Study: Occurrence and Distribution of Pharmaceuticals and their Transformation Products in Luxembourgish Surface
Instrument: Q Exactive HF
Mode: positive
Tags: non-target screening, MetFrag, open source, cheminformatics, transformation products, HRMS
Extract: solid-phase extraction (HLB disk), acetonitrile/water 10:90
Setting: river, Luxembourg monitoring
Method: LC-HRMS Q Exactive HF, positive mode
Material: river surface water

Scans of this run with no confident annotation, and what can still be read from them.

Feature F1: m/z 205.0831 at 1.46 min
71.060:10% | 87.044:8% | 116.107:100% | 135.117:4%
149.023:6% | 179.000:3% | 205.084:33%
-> Composition C10H14NaO3+; not identified further. This ion alone may not settle the call. Some main peaks are unassigned, so the spectrum may be mixed.

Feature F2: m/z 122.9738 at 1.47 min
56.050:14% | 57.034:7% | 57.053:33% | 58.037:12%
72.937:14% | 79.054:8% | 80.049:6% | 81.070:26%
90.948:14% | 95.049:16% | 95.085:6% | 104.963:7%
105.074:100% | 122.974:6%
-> Losses from the precursor: CH4O to 90.948.

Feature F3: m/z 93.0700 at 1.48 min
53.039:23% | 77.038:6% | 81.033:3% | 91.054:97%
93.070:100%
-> Composition C7H9+; not identified further.

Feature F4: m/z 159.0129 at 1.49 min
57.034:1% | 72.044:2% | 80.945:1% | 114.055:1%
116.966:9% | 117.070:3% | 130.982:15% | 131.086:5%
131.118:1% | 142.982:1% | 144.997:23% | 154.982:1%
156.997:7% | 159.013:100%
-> Reads as inorganic or metal-containing ion. This scan alone may not settle the call.

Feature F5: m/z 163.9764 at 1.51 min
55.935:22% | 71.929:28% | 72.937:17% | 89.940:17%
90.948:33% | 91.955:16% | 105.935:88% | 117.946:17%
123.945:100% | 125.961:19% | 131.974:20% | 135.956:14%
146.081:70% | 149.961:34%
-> Reads as inorganic or metal-containing ion.

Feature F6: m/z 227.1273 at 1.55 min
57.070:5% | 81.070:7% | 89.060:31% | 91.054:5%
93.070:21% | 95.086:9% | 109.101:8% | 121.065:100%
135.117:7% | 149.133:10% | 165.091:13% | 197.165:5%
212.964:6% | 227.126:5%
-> Likely formula C12H18O4 ([M+H]+, ion C12H19O4+).
Assigned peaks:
- 227.126 C12H19O4+ (precursor)
- 165.091 C10H13O2+ loss of C2H6O2
- 149.133 C11H17+ loss of CH2O4
- 135.117 C10H15+ loss of C2H4O4
- 121.065 C8H9O+
- 109.101 C8H13+
- 95.086 C7H11+
- 93.070 C7H9+
- 91.054 C7H7+
- 89.060 C4H9O2+
- 81.070 C6H9+
- 57.070 C4H9+
Candidates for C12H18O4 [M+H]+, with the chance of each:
- 2-[2-(2-phenoxyethoxy)ethoxy]ethanol, OCCOCCOCCOc1ccccc1, p=0.42
- other, p=0.58

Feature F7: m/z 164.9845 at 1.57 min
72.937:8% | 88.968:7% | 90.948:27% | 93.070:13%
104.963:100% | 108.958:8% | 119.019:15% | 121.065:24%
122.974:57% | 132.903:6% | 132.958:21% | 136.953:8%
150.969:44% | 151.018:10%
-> Likely iron adduct ion: FeC3H9O4+.

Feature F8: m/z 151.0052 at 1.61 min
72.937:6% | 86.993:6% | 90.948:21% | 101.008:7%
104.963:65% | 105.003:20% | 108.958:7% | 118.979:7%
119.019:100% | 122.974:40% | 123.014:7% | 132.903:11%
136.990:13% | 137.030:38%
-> Reads as inorganic or metal-containing ion. This scan alone may not settle the call.

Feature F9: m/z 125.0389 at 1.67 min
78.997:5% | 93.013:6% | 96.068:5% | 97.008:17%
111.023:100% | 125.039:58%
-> Likely aluminium adduct ion: AlC2H10O4+.

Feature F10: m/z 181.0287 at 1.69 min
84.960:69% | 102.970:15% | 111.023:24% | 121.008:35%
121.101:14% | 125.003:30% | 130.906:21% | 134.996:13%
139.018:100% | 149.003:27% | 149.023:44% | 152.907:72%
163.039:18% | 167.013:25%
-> Likely calcium adduct ion: CaC6H9N2O2+.

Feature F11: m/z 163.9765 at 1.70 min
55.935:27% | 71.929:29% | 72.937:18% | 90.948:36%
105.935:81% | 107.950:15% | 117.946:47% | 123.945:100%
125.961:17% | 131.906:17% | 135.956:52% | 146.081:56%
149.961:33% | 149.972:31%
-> Reads as inorganic or metal-containing ion.

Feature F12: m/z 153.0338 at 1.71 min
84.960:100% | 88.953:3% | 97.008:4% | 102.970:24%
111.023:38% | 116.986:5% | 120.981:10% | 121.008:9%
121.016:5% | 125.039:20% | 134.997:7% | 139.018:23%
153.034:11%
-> Losses from the precursor: CO to 125.039, C2H2O to 111.023.

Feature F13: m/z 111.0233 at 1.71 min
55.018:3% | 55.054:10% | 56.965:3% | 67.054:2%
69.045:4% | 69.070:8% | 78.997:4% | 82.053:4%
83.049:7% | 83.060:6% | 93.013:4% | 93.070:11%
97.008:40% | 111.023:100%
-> Losses from the precursor: H2O to 93.013.

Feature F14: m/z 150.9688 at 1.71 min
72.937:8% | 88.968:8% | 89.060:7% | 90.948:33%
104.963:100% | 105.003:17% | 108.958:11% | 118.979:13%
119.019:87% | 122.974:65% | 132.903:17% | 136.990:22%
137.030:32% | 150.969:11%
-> Likely iron adduct ion: FeC2H7O4+.

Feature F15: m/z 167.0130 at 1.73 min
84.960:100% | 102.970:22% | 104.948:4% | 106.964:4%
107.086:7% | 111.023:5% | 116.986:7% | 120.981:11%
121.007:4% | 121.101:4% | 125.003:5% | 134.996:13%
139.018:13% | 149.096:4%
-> Likely calcium adduct ion: CaC5H7N2O2+. This scan alone may not settle the call.
